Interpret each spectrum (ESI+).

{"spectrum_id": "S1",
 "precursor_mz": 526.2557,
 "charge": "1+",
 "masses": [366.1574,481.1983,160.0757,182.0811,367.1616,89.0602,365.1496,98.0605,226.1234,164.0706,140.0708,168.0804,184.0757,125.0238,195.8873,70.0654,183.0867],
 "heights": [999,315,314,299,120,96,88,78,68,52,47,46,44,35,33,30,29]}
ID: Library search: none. No formula scored well. Mass differences fit C2H7N to 481.1983. By mass alone: 160.0757 C10H10NO+, 98.0605 C5H8NO+, 89.0602 C4H9O2+. Eluted at 877 s.

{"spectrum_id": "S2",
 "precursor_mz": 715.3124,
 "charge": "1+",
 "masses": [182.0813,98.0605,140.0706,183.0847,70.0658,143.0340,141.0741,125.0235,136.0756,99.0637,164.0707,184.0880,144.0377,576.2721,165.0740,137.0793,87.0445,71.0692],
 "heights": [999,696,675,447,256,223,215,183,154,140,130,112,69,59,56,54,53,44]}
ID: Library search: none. No formula scored well. By mass alone: 143.0340 C6H7O4+, 140.0706 C7H10NO2+, 136.0756 C8H10NO+, 125.0235 C6H5O3+, 98.0605 C5H8NO+, 87.0445 C4H7O2+. Eluted at 896 s.

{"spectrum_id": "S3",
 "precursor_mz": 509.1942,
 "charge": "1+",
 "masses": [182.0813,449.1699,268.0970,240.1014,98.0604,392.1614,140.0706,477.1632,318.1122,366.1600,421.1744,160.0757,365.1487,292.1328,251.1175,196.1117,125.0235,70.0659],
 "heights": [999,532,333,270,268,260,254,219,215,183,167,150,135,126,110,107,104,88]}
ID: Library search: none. No formula scored well. By mass alone: 160.0757 C10H10NO+, 140.0706 C7H10NO2+, 125.0235 C6H5O3+, 98.0604 C5H8NO+. Eluted at 851 s.

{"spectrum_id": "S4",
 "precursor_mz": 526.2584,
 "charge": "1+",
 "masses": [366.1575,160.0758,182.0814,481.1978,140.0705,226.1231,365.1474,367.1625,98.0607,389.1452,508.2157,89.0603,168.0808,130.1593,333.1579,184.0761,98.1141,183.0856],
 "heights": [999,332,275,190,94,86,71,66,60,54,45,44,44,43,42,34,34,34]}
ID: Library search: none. No formula scored well. By mass alone: 160.0758 C10H10NO+, 140.0705 C7H10NO2+, 98.0607 C5H8NO+. Eluted at 878 s.

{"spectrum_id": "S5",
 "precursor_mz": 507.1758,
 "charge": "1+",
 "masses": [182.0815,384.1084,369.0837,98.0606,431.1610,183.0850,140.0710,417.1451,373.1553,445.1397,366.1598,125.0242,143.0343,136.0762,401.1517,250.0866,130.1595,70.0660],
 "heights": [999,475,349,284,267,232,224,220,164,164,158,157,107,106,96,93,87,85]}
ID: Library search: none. Candidate ion formulas, none certain: C19H31N4O10S+, score 0.20. By mass alone: 143.0343 C6H7O4+, 140.0710 C7H10NO2+, 136.0762 C8H10NO+, 130.1595 C8H20N+, 98.0606 C5H8NO+. Eluted at 877 s.

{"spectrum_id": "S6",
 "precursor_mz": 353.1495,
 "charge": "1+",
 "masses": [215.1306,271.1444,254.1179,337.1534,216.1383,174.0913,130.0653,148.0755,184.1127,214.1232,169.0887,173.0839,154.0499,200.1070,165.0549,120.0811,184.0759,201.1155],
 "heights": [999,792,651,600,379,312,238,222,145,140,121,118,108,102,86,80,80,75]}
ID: Likely calcium adduct ion: CaC14H25N4O4+. Eluted at 871 s.

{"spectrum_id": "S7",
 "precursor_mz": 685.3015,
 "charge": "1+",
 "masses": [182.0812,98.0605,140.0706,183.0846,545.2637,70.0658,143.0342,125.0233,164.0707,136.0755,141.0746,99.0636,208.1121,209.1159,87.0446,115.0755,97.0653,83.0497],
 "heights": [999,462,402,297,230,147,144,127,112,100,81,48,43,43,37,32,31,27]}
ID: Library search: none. No formula scored well. By mass alone: 143.0342 C6H7O4+, 140.0706 C7H10NO2+, 136.0755 C8H10NO+, 125.0233 C6H5O3+, 98.0605 C5H8NO+. Eluted at 855 s.

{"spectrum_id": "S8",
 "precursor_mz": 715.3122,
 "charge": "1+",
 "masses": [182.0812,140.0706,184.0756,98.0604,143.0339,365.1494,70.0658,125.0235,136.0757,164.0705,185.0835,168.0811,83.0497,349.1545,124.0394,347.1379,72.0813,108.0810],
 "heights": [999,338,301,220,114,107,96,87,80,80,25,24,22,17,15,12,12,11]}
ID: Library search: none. Candidate ion formulas, none certain: C29H51N2O18+, score 0.14. By mass alone: 143.0339 C6H7O4+, 140.0706 C7H10NO2+, 136.0757 C8H10NO+, 125.0235 C6H5O3+, 98.0604 C5H8NO+. Eluted at 884 s.

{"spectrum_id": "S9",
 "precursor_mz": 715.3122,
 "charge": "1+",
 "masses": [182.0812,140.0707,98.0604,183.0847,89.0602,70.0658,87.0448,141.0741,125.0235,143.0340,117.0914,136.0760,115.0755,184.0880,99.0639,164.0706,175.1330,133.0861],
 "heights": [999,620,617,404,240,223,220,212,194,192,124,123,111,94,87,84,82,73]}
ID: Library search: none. No formula scored well. By mass alone: 143.0340 C6H7O4+, 140.0707 C7H10NO2+, 136.0760 C8H10NO+, 133.0861 C6H13O3+, 125.0235 C6H5O3+, 117.0914 C6H13O2+, 115.0755 C6H11O2+, 98.0604 C5H8NO+, 89.0602 C4H9O2+. Eluted at 902 s.

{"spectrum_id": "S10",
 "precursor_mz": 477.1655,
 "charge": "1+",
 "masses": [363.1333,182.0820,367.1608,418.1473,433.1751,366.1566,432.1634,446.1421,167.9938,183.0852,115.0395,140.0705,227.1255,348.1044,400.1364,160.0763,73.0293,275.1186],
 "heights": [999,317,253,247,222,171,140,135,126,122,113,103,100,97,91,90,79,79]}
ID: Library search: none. No formula scored well. By mass alone: 140.0705 C7H10NO2+, 115.0395 C5H7O3+. Eluted at 864 s.

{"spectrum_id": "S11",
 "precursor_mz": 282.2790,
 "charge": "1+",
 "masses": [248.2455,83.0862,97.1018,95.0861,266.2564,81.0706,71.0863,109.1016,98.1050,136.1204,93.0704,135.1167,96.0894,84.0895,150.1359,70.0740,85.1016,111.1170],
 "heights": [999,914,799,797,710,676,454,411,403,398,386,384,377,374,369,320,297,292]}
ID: Composition C18H36NO+; not identified further. Eluted at 870 s.
Peak formulas, by exact mass: 71.0863: C5H11+; 81.0706: C6H9+; 83.0862: C6H11+; 85.1016: C6H13+; 93.0704: C7H9+; 95.0861: C7H11+; 97.1018: C7H13+; 109.1016: C8H13+; 111.1170: C8H15+; 135.1167: C10H15+

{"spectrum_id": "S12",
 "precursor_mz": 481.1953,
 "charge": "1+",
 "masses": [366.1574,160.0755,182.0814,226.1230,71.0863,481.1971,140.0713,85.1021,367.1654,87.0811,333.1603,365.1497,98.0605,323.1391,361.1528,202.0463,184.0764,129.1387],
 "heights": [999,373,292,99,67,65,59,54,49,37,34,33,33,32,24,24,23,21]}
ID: Ion formula probably C26H29N2O7+. Eluted at 879 s.
Peak formulas, by exact mass: 71.0863: C5H11+; 85.1021: C6H13+; 140.0713: C7H10NO2+; 160.0755: C10H10NO+; 182.0814: C9H12NO3+; 226.1230: C15H16NO+; 366.1574: C21H22N2O4+•; 367.1654: C21H23N2O4+; 481.1971: precursor

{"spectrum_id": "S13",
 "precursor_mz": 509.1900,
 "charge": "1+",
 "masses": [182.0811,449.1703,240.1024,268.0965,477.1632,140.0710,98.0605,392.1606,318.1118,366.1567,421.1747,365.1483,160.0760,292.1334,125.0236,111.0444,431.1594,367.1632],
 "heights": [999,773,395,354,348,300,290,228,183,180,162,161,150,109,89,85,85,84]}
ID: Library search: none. No formula scored well. Mass differences fit C2H4O2 to 449.1703. By mass alone: 140.0710 C7H10NO2+, 125.0236 C6H5O3+, 111.0444 C6H7O2+, 98.0605 C5H8NO+. Eluted at 853 s.

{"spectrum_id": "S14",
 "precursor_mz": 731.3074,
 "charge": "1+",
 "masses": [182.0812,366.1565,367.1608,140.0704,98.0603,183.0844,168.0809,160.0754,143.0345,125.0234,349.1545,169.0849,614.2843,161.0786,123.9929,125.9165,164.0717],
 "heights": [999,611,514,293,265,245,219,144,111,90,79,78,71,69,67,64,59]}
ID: Possibly a dimer of the ion at 366.1565. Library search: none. No formula scored well. By mass alone: 143.0345 C6H7O4+, 125.0234 C6H5O3+, 98.0603 C5H8NO+. Eluted at 885 s.

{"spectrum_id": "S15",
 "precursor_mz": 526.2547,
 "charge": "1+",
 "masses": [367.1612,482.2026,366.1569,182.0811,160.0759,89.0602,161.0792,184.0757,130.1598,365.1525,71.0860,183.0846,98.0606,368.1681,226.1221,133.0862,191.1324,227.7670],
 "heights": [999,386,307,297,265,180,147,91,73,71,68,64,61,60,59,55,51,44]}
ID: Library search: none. No formula scored well. By mass alone: 133.0862 C6H13O3+, 98.0606 C5H8NO+, 89.0602 C4H9O2+, 71.0860 C5H11+. Eluted at 873 s.

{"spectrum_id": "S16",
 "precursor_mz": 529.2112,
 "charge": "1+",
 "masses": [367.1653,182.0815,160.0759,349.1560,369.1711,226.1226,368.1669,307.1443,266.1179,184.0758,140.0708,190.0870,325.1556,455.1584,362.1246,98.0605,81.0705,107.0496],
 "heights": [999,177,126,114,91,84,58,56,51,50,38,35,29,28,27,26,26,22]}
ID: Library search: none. Candidate ion formulas, none certain: C26H33N4O6S+, score 0.09. Eluted at 854 s.

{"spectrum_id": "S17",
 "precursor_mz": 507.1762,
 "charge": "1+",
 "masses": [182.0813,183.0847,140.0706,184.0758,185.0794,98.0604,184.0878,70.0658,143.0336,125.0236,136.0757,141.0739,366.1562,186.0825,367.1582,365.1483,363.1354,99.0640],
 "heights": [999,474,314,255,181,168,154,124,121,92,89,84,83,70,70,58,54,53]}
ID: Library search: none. No formula scored well. By mass alone: 140.0706 C7H10NO2+, 136.0757 C8H10NO+, 125.0236 C6H5O3+, 98.0604 C5H8NO+. Eluted at 894 s.

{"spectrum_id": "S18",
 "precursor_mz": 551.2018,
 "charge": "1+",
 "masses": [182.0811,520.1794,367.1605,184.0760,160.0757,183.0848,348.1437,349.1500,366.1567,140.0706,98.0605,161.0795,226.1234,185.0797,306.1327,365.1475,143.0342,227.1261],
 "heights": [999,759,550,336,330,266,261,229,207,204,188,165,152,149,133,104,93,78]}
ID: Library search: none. No formula scored well. By mass alone: 160.0757 C10H10NO+, 143.0342 C6H7O4+, 140.0706 C7H10NO2+, 98.0605 C5H8NO+. Eluted at 897 s.

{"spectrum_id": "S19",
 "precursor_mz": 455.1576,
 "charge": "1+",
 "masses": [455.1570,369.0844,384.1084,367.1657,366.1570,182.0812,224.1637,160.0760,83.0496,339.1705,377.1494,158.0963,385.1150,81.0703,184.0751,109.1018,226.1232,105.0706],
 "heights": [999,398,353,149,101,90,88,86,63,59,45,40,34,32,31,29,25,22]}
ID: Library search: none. No formula scored well. By mass alone: 158.0963 C11H12N+, 109.1018 C8H13+, 105.0706 C8H9+, 83.0496 C5H7O+, 81.0703 C6H9+. Eluted at 853 s.

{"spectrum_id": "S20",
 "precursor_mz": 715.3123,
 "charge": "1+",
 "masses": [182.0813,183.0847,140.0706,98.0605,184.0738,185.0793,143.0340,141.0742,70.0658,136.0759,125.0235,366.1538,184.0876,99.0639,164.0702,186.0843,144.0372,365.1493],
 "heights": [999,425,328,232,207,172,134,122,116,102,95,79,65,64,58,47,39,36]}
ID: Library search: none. No formula scored well. By mass alone: 143.0340 C6H7O4+, 140.0706 C7H10NO2+, 136.0759 C8H10NO+, 125.0235 C6H5O3+, 98.0605 C5H8NO+. Eluted at 890 s.

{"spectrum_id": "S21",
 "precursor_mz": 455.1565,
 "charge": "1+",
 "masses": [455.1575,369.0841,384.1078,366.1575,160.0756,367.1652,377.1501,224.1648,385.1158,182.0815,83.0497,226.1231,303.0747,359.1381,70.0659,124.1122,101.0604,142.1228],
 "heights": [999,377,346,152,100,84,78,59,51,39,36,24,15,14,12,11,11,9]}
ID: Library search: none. Candidate ion formulas, none certain: C22H23N4O7+, score 0.21. By mass alone: 160.0756 C10H10NO+, 83.0497 C5H7O+. Eluted at 863 s.

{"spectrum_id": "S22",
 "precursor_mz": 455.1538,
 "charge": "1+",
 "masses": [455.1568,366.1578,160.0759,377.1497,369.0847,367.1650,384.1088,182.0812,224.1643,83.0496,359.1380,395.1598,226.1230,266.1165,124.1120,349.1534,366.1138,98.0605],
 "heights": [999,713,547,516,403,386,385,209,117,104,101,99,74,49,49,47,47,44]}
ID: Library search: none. No formula scored well. By mass alone: 124.1120 C8H14N+, 98.0605 C5H8NO+, 83.0496 C5H7O+. Eluted at 867 s.

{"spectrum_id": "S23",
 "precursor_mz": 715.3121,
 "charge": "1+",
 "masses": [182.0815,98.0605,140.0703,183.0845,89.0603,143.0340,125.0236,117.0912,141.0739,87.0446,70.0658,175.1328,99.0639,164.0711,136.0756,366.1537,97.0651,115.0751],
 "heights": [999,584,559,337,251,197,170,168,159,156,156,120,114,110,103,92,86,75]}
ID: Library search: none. No formula scored well. By mass alone: 143.0340 C6H7O4+, 136.0756 C8H10NO+, 125.0236 C6H5O3+, 117.0912 C6H13O2+, 98.0605 C5H8NO+, 97.0651 C6H9O+, 89.0603 C4H9O2+, 87.0446 C4H7O2+. Eluted at 903 s.

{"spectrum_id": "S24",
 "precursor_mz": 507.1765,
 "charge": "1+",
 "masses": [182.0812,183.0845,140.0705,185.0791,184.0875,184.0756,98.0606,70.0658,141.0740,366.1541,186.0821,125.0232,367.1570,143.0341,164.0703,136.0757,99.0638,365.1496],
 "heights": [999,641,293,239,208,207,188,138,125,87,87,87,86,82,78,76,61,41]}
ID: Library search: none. No formula scored well. By mass alone: 143.0341 C6H7O4+, 140.0705 C7H10NO2+, 136.0757 C8H10NO+, 125.0232 C6H5O3+, 98.0606 C5H8NO+. Eluted at 899 s.

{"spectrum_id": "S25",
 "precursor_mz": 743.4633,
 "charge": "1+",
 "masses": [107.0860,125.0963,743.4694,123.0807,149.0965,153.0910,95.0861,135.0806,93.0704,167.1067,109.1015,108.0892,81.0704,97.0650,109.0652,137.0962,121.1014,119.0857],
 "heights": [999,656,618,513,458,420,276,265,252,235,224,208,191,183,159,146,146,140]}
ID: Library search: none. Candidate ion formulas, none certain: C45H63N2O7+, score 0.19. By mass alone: 149.0965 C10H13O+, 137.0962 C9H13O+, 135.0806 C9H11O+, 125.0963 C8H13O+, 123.0807 C8H11O+, 121.1014 C9H13+, 119.0857 C9H11+, 109.1015 C8H13+, 109.0652 C7H9O+, 107.0860 C8H11+, 97.0650 C6H9O+, 95.0861 C7H11+, 93.0704 C7H9+, 81.0704 C6H9+. Eluted at 900 s.

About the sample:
Source given for the study: Streptomyces
Instrument: Q Exactive
Genotype: wild type
Extract: methanol
Study: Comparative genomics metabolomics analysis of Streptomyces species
